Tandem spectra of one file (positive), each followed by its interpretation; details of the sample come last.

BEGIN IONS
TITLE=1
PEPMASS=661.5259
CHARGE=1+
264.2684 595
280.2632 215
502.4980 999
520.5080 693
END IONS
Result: Likely the lipid PE-Cer 34:1;O2 (C36H73N2O6P, [M+H]+). Observed at 3145 s.
Peak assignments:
- 264.2684 C18H34N+
- 280.2632 C18H34NO+
- 502.4980 C34H64NO+
- 520.5080 C34H66NO2+

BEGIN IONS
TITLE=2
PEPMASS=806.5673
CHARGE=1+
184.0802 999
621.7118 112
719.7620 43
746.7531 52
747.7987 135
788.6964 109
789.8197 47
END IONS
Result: Composition C46H81NO8P+; not identified further. This scan alone may not settle the call. Observed at 3138 s.

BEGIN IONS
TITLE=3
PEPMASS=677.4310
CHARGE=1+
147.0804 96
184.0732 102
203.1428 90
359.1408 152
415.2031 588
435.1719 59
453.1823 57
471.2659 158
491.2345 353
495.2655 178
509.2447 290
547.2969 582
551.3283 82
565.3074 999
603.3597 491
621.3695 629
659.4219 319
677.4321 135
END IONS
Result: Tentative composition C42H62O5P+. Observed at 3182 s.
Peak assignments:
- 147.0804 C10H11O+
- 203.1428 C14H19O+
- 415.2031 C24H32O4P+
- 435.1719 C26H28O4P+
- 453.1823 C26H30O5P+
- 471.2659 C28H40O4P+
- 491.2345 C30H36O4P+
- 495.2655 C30H40O4P+
- 509.2447 C30H38O5P+
- 547.2969 C34H44O4P+
- 551.3283 C34H48O4P+
- 565.3074 C34H46O5P+
- 603.3597 C38H52O4P+ (loss of C4H10O)
- 621.3695 C38H54O5P+ (loss of C4H8)
- 659.4219 C42H60O4P+ (loss of H2O)
- 677.4321 C42H62O5P+ precursor

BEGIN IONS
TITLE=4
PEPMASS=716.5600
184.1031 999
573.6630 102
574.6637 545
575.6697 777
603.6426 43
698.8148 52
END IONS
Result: Tentative composition C40H79NO7P+. This scan alone may not settle the call. Much of the strong signal is not assigned to this ion. Observed at 3136 s.

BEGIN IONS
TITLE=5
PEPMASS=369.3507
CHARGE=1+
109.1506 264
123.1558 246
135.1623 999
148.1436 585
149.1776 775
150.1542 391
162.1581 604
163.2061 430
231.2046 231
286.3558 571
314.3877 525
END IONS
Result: Composition C27H45+; not identified further. This scan alone may not settle the call. Much of the strong signal is not assigned to this ion. Observed at 3145 s.

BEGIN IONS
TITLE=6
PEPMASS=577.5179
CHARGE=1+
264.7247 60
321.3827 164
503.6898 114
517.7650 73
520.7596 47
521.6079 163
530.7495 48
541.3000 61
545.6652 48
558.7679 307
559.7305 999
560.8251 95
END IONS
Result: Composition C37H69O4+; not identified further. This scan alone may not settle the call. Observed at 3167 s.

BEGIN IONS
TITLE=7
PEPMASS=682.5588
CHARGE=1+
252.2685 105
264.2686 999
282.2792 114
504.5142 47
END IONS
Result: Tentatively the lipid HexCer 34:1;O2 (C40H77NO8, [M+H-H2O]+). Observed at 3196 s.
Peak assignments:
- 252.2685 C17H34N+
- 264.2686 C18H34N+
- 282.2792 C18H36NO+
- 504.5142 C34H66NO+

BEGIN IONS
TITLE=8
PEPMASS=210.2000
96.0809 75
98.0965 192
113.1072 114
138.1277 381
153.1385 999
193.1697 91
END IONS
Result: No confident match or formula. Observed at 3175 s.

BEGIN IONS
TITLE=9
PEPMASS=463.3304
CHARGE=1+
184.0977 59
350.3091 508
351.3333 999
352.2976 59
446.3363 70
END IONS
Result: Composition C30H43N2O2+; not identified further. This scan alone may not settle the call. Observed at 3152 s.

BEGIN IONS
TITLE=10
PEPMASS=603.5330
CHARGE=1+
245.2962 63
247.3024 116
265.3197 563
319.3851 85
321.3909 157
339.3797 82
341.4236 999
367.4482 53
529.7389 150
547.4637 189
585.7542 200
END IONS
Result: Composition C39H71O4+; not identified further. This scan alone may not settle the call. Much of the strong signal is not assigned to this ion. Observed at 3190 s.

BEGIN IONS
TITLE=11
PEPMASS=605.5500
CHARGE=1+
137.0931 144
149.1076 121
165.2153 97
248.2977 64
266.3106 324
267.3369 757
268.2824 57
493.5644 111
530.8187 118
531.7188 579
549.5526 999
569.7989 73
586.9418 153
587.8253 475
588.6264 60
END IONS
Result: Composition C39H73O4+; not identified further. This scan alone may not settle the call. Observed at 3204 s.

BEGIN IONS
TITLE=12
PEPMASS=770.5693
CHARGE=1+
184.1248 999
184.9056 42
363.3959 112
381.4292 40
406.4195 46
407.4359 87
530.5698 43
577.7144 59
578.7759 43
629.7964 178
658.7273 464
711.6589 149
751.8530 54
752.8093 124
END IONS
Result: Tentative composition C43H81NO8P+. Likely class: Glycerophospholipids. Observed at 3149 s.
Peak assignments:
- 363.3959 C26H51+

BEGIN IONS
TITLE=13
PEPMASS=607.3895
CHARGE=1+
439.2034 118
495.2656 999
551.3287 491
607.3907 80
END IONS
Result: C38H56O4P+; most likely C38H55O4P as [M+H]+. No structure assigned. Observed at 3151 s.
Chance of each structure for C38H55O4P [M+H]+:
- CC(C)(C)c1ccc(OP(=O)(Oc2ccc(C(C)(C)C)cc2C(C)(C)C)Oc2ccc(C(C)(C)C)cc2C(C)(C)C)cc1 (in silico) (0.17)
- (2-tert-butylphenyl) bis(2,4-ditert-butylphenyl) phosphate, CC(C)(C)c1ccc(OP(=O)(Oc2ccccc2C(C)(C)C)Oc2ccc(C(C)(C)C)cc2C(C)(C)C)c(C(C)(C)C)c1 (0.03)
- something else (0.80)
Peak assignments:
- 439.2034 C26H32O4P+
- 495.2656 C30H40O4P+
- 551.3287 C34H48O4P+ (loss of C4H8)
- 607.3907 C38H56O4P+ precursor

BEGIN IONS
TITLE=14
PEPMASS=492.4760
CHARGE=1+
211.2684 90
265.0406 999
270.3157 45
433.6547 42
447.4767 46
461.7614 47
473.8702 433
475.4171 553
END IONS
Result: Composition C32H62NO2+; not identified further. This scan alone may not settle the call. Much of the strong signal is not assigned to this ion. Observed at 3189 s.

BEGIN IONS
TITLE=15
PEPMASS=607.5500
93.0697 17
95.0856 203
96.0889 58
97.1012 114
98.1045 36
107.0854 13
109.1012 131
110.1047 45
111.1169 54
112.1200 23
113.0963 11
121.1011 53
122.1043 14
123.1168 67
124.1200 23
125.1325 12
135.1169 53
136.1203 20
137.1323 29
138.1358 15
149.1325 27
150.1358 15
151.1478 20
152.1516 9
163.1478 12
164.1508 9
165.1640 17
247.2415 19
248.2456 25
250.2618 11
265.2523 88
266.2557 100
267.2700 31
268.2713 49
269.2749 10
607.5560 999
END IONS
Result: Low-mass fragments fit 165.1640 C12H21+, 163.1478 C12H19+, 151.1478 C11H19+, 149.1325 C11H17+, 137.1323 C10H17+, 135.1169 C10H15+, 125.1325 C9H17+, 123.1168 C9H15+, 121.1011 C9H13+, 111.1169 C8H15+, 109.1012 C8H13+, 107.0854 C8H11+, 97.1012 C7H13+, 95.0856 C7H11+, 93.0697 C7H9+. Observed at 3217 s.

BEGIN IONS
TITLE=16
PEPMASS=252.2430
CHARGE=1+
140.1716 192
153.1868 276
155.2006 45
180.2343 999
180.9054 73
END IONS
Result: Composition C15H30N3+; not identified further. This scan alone may not settle the call. Much of the strong signal is not assigned to this ion. Observed at 3140 s.

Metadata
Sample origin: Homo sapiens
MS platform: LTQ Orbitrap Velos
Study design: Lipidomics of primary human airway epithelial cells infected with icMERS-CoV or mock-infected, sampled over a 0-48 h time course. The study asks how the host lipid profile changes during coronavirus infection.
Treatment: icMERS-CoV infection
Time: 48 h
Method: lipidomics LC-MS/MS positive mode, HSS T3 column, LTQ Orbitrap Velos
Material: primary human airway epithelial cells
Data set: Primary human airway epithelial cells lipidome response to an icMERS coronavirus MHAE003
